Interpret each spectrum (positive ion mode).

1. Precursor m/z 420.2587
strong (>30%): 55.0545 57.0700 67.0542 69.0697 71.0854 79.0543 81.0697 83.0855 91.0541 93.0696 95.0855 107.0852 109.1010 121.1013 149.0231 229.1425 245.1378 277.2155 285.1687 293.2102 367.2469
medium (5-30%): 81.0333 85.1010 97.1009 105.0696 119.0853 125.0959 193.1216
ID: Ion C20H38NO8+, likely [M+NH4]+ of C20H34O8; structure open. A better scan would help confirm this. RT 340 s.
Peak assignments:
  m/z 55.0545 C4H7+
  m/z 57.0700 C4H9+
  m/z 67.0542 C5H7+
  m/z 69.0697 C5H9+
  m/z 71.0854 C5H11+
  m/z 79.0543 C6H7+
  m/z 81.0333 C5H5O+
  m/z 81.0697 C6H9+
  m/z 83.0855 C6H11+
  m/z 85.1010 C6H13+
  m/z 91.0541 C7H7+
  m/z 93.0696 C7H9+
  m/z 95.0855 C7H11+
  m/z 97.1009 C7H13+
  m/z 105.0696 C8H9+
  m/z 107.0852 C8H11+
  m/z 109.1010 C8H13+
  m/z 119.0853 C9H11+
  m/z 121.1013 C9H13+
  m/z 125.0959 C8H13O+
  m/z 149.0231 C8H5O3+
  m/z 193.1216 C12H17O2+
  m/z 229.1425 C12H21O4+
  m/z 245.1378 C12H21O5+
  m/z 277.2155 C18H29O2+
  m/z 285.1687 C15H25O5+
  m/z 293.2102 C18H29O3+
Candidates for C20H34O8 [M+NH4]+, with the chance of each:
  5S-HETE di-endoperoxide, CCCCCC(O)CCC1OOC(C=CC(O)CCCC(=O)O)C2CC1OO2 (12%)
  something else (88%)

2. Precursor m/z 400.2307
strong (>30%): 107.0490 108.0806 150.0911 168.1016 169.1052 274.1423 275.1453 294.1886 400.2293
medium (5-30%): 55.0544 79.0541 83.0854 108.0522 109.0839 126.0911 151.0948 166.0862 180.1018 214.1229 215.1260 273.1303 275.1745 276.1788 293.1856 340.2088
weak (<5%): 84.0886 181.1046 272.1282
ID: Low-mass fragments fit 150.0911 C9H12NO+, 126.0911 C7H12NO+, 108.0806 C7H10N+, 107.0490 C7H7O+, 83.0854 C6H11+, 79.0541 C6H7+, 55.0544 C4H7+. Tentative formulas, best first: C18H35NNaO7+ (score 0.15, explains 62%); C24H34NO2S+ (score 0.13, explains 61%). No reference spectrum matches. RT 342 s.

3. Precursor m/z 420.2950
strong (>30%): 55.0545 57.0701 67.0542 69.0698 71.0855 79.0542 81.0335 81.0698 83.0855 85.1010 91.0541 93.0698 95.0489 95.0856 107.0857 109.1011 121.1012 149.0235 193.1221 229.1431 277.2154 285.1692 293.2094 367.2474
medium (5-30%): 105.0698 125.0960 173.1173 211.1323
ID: Best ion formula, uncertain: C21H42NO7+. A better scan would help confirm this. RT 342 s.
Peak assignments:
  m/z 55.0545 C4H7+
  m/z 57.0701 C4H9+
  m/z 67.0542 C5H7+
  m/z 69.0698 C5H9+
  m/z 71.0855 C5H11+
  m/z 79.0542 C6H7+
  m/z 81.0335 C5H5O+
  m/z 81.0698 C6H9+
  m/z 83.0855 C6H11+
  m/z 85.1010 C6H13+
  m/z 91.0541 C7H7+
  m/z 93.0698 C7H9+
  m/z 95.0489 C6H7O+
  m/z 95.0856 C7H11+
  m/z 105.0698 C8H9+
  m/z 107.0857 C8H11+
  m/z 109.1011 C8H13+
  m/z 121.1012 C9H13+
  m/z 125.0960 C8H13O+
  m/z 149.0235 C8H5O3+
  m/z 173.1173 C9H17O3+
  m/z 193.1221 C12H17O2+
  m/z 211.1323 C12H19O3+
  m/z 229.1431 C12H21O4+
  m/z 277.2154 C18H29O2+
  m/z 367.2474 C21H35O5+ loss of 2 H2O + NH3

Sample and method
Species: Mus musculus
Mass spectrometer: Q Exactive
Study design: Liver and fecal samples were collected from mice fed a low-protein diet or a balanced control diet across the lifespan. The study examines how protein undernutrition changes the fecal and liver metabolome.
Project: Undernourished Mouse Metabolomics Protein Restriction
